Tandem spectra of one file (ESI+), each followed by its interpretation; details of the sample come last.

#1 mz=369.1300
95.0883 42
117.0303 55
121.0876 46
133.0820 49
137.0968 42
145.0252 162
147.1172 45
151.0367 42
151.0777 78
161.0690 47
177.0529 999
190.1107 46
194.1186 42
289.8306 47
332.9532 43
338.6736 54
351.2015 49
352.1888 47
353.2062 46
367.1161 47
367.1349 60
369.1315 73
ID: Ion formula probably C19H22NaO6+. This scan alone may not settle the call. Estimated probability 0.77. Retention time: 4.1 min.
Assigned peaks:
  117.0303 C6H6NaO+
  137.0968 C9H13O+
  145.0252 C7H6NaO2+
  147.1172 C11H15+
  151.0367 C6H8NaO3+
  177.0529 C8H10NaO3+
  369.1315 C19H22NaO6+ (precursor)

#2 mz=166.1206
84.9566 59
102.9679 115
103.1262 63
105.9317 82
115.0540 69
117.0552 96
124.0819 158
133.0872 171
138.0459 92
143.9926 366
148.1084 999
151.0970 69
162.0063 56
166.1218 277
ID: Unassigned. Retention time: 1.5 min.

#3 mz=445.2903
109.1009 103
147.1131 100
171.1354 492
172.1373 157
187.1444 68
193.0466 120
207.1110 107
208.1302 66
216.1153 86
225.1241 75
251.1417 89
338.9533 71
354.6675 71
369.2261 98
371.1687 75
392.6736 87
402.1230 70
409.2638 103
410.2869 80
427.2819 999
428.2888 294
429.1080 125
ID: By mass alone: 109.1009 C8H13+. Retention time: 5.1 min.

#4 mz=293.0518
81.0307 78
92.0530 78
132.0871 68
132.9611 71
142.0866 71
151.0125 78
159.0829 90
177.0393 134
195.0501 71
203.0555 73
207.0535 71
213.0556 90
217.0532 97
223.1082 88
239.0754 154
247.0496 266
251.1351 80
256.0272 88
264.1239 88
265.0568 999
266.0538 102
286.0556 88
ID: Mass differences fit CO to 265.0568. By mass alone: 142.0866 C7H12NO2+. Retention time: 0.8 min.

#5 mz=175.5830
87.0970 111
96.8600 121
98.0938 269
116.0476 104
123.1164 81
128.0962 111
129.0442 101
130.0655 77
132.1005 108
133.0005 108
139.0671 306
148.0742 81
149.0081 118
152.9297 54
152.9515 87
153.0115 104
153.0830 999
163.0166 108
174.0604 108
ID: Not annotated. Retention time: 2.5 min.

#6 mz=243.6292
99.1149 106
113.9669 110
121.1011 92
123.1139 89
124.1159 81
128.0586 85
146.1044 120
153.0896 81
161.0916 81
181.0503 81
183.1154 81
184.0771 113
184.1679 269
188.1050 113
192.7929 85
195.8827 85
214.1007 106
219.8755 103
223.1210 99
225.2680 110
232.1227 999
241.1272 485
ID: No confident match or formula. Retention time: 5.2 min.

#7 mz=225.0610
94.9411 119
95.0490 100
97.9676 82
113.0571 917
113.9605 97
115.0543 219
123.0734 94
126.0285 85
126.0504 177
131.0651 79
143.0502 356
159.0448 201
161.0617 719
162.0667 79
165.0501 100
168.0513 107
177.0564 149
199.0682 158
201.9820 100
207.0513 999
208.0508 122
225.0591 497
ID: Ion formula probably C8H17O3S2+. This scan alone may not settle the call. Retention time: 2.2 min.

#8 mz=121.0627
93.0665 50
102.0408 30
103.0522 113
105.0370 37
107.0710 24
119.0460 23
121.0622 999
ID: Ion formula probably C6H10NaO+. Estimated probability 0.52. Retention time: 0.5 min.
Structure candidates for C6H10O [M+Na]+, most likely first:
  1-HEXEN-3-ONE, C=CC(=O)CCC: 0.26
  4-Penten-2-one, 4-methyl-, C=C(C)CC(C)=O: 0.04
  something else: 0.70

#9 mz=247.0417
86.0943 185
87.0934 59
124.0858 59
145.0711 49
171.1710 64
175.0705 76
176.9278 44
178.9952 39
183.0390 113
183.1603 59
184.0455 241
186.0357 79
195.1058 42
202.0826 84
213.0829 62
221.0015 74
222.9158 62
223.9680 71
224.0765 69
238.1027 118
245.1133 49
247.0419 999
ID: Ion formula probably C8H16NaO3S2+. Another ion of the same compound would help confirm this. Retention time: 2.3 min.

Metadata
Species: Homo sapiens
Instrument: maXis impact HD
Study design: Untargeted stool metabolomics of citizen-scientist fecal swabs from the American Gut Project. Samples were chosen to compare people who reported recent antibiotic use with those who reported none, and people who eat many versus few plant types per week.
Material: stool (fecal swab)
Method: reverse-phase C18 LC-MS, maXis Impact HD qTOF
Extract: 90% ethanol-water
Title: American Gut Phase 1 - Metabolomics
MassIVE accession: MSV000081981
